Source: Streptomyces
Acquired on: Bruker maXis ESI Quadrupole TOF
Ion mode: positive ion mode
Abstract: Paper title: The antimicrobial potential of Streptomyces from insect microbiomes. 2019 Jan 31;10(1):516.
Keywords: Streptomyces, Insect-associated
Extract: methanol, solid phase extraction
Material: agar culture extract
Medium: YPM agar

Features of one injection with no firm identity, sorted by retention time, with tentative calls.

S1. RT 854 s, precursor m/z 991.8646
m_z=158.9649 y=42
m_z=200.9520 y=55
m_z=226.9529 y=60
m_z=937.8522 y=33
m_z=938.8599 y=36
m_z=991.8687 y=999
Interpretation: Likely siloxane background ion. A better scan would help confirm this.

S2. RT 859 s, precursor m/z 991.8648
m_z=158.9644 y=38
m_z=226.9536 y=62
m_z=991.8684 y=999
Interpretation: Likely siloxane background ion. A better scan would help confirm this.

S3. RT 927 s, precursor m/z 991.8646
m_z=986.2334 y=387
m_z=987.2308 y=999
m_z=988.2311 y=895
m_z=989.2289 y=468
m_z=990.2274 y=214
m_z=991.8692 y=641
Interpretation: Likely siloxane background ion. A better scan would help confirm this.
